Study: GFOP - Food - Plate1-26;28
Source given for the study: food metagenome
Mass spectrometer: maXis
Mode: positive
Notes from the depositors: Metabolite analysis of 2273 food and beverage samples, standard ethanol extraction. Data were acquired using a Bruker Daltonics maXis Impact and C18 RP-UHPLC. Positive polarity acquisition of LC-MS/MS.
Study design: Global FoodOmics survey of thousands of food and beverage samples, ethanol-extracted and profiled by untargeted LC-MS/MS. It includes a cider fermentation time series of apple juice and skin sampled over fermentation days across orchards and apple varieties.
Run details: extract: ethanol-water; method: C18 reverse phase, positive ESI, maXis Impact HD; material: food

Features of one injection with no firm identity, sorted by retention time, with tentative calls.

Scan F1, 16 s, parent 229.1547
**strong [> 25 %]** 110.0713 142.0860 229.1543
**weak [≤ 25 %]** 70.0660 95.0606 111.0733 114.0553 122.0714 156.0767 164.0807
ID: Ion formula C11H21N2O3+; adduct and structure open.

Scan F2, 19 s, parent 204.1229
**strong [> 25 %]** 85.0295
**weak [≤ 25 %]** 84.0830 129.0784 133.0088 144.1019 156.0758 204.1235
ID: Ion formula C9H18NO4+; adduct and structure open. This scan alone may not settle the call. (p = 0.98).
Fragment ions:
85.0295 C4H5O2+
144.1019 C7H14NO2+
204.1235 C9H18NO4+ precursor

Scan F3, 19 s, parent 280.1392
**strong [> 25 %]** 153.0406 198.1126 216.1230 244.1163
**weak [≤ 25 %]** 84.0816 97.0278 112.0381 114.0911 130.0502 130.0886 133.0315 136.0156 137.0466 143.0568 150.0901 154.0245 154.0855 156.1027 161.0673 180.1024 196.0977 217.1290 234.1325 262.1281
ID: Best ion formula, uncertain: C11H22NO7+. Likely class: Carboxylic acids and derivatives. (p = 0.70).
Possible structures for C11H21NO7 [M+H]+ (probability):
CC(C)C(NCC(=O)C(O)C(O)C(O)CO)C(=O)O, p=9%
N-(1-Deoxy-1-fructosyl)valine, CC(C)C(NCC1(O)OC(CO)C(O)C1O)C(=O)O, p=8%
CC(C)C(NC(C=O)C(O)C(O)C(O)CO)C(=O)O, p=6%
other, p=77%
Fragment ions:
84.0816 C5H10N+
97.0278 C5H5O2+
114.0911 C6H12NO+
130.0502 C5H8NO3+
156.1027 C8H14NO2+
180.1024 C10H14NO2+
196.0977 C10H14NO3+
198.1126 C10H16NO3+
216.1230 C10H18NO4+
262.1281 C11H20NO6+

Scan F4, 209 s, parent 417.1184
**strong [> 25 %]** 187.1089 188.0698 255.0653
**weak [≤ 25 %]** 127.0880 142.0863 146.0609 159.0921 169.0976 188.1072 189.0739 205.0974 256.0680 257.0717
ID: Best ion formula, uncertain: C21H21O9+. Another ion of the same compound would help confirm this. Much of the strong signal is not assigned to this ion.

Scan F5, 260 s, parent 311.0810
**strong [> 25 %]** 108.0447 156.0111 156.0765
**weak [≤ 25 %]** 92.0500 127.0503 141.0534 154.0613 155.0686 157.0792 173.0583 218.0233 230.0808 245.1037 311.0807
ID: [M+H]+ of C12H14N4O4S, probably Sulfadimethoxine, COc1cc(NS(=O)(=O)c2ccc(N)cc2)nc(OC)n1. Likely class: Benzene and substituted derivatives. (p = 0.79).
Possible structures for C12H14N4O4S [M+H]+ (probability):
Sulfadimethoxine, COc1cc(NS(=O)(=O)c2ccc(N)cc2)nc(OC)n1, p=79%
sulphamoprine, COc1cc(OC)nc(NS(=O)(=O)c2ccc(N)cc2)n1, p=9%
Sulfadoxine, COc1ncnc(NS(=O)(=O)c2ccc(N)cc2)c1OC, p=5%
other, p=7%
Fragment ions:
92.0500 C6H6N+
108.0447 C6H6NO+
127.0503 C5H7N2O2+
154.0613 C6H8N3O2+
156.0111 C6H6NO2S+
156.0765 C6H10N3O2+
218.0233 C6H8N3O4S+
245.1037 C12H13N4O2+
311.0807 C12H15N4O4S+ precursor

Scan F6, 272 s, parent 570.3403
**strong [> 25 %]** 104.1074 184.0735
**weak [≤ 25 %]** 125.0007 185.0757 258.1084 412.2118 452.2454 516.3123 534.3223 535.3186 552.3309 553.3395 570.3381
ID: A weak lead: LPC 18:1;O3, C26H52NO10P, [M+H]+. (p = 0.91).
Fragment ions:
104.1074 C5H14NO+
125.0007 C2H6O4P+
184.0735 C5H15NO4P+
412.2118 C17H35NO8P+
534.3223 C26H49NO8P+
552.3309 C26H51NO9P+
570.3381 C26H53NO10P+ precursor

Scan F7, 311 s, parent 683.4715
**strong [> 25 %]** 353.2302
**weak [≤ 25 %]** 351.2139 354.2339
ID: Best ion formula, uncertain: C36H68NaO10+. (p = 0.52).
Fragment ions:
351.2139 C18H32NaO5+
353.2302 C18H34NaO5+

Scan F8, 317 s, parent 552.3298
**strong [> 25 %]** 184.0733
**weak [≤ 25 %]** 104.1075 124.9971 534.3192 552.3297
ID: A weak lead: LPC 18:2;O2, C26H50NO9P, [M+H]+. (p = 0.91).
Fragment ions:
104.1075 C5H14NO+
184.0733 C5H15NO4P+
534.3192 C26H49NO8P+
552.3297 C26H51NO9P+ precursor

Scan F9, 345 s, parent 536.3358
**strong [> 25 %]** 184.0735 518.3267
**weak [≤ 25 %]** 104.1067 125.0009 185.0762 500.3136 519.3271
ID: Ion C26H51NO8P+, likely [M+H]+ of C26H50NO8P; structure open. (p = 0.81).
Fragment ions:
104.1067 C5H14NO+
125.0009 C2H6O4P+
184.0735 C5H15NO4P+
500.3136 C26H47NO6P+
518.3267 C26H49NO7P+

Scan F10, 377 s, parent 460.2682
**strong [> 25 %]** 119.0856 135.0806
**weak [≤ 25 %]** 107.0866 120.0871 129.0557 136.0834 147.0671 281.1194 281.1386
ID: Best ion formula, uncertain: C26H38NO6+. This scan alone may not settle the call. (p = 0.69).
Fragment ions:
107.0866 C8H11+
119.0856 C9H11+
129.0557 C6H9O3+
135.0806 C9H11O+
281.1386 C15H21O5+

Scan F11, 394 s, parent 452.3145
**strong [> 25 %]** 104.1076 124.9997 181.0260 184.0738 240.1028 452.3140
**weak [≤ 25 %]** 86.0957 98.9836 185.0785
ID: A weak lead: LPC O-14:1, C22H46NO6P, [M+H]+. (p = 0.60).
Fragment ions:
86.0957 C5H12N+
98.9836 H4O4P+
104.1076 C5H14NO+
124.9997 C2H6O4P+
181.0260 C5H10O5P+
184.0738 C5H15NO4P+
452.3140 C22H47NO6P+ precursor

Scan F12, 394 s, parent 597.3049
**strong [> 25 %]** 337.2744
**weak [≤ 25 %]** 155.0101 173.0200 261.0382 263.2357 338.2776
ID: A weak lead: LPI 18:2, C27H49O12P, [M+H]+. (p = 0.67).
Fragment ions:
155.0101 C3H8O5P+
261.0382 C6H14O9P+
337.2744 C21H37O3+

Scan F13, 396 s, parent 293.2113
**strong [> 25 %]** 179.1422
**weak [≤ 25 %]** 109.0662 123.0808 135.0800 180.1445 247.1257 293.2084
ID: Ion formula C18H29O3+; adduct and structure open. This scan alone may not settle the call.

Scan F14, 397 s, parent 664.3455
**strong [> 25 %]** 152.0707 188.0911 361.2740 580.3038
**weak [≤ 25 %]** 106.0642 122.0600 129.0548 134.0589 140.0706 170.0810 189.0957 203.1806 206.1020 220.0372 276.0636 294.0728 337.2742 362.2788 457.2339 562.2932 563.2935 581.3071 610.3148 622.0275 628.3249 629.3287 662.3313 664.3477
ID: Ion C31H55NO12P+, likely [M+H]+ of C31H54NO12P; structure open. (p = 0.81).
Possible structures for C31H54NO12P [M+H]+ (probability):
CCCCCC=CCC=CCC=CCC=CCCCC(=O)OC(CO)COP(=O)(O)OCCNCC1(O)OCC(O)C(O)C1O (in silico), p=13%
CCCCCC=CCC=CCC=CCC=CCCCC(=O)OCC(O)COP(=O)(O)OCCNCC1(O)OCC(O)C(O)C1O (in silico), p=6%
other, p=81%
Fragment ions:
122.0600 C7H8NO+
129.0548 C6H9O3+
140.0706 C7H10NO2+
152.0707 C8H10NO2+
170.0810 C8H12NO3+
188.0911 C8H14NO4+
203.1806 C15H23+
206.1020 C8H16NO5+
220.0372 C7H11NO5P+
276.0636 C10H15NO6P+
294.0728 C10H17NO7P+
337.2742 C21H37O3+
361.2740 C23H37O3+
457.2339 C23H38O7P+
562.2932 C30H45NO7P+
580.3038 C30H47NO8P+
610.3148 C31H49NO9P+
628.3249 C31H51NO10P+
664.3477 C31H55NO12P+ precursor

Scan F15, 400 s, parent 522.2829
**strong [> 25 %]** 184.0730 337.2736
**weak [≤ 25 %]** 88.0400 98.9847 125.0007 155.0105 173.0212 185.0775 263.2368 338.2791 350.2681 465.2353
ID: A weak lead: LPS 18:2, C24H44NO9P, [M+H]+. (p = 0.66).
Fragment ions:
88.0400 C3H6NO2+
98.9847 H4O4P+
125.0007 C2H6O4P+
155.0105 C3H8O5P+
173.0212 C3H10O6P+
184.0730 C5H15NO4P+
263.2368 C18H31O+
337.2736 C21H37O3+
350.2681 C21H36NO3+

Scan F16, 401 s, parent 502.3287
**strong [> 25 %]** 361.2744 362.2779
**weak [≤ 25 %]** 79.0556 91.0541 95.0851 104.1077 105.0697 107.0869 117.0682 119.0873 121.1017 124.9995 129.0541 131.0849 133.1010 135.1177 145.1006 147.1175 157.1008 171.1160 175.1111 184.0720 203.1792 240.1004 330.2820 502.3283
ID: A weak lead: LPC O-18:4, C26H48NO6P, [M+H]+. This scan alone may not settle the call. (p = 0.61).
Fragment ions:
91.0541 C7H7+
95.0851 C7H11+
104.1077 C5H14NO+
105.0697 C8H9+
121.1017 C9H13+
124.9995 C2H6O4P+
129.0541 C6H9O3+
131.0849 C10H11+
133.1010 C10H13+
135.1177 C10H15+
145.1006 C11H13+
147.1175 C11H15+
157.1008 C12H13+
175.1111 C12H15O+
203.1792 C15H23+
240.1004 C8H19NO5P+
361.2744 C23H37O3+
502.3283 C26H49NO6P+ precursor
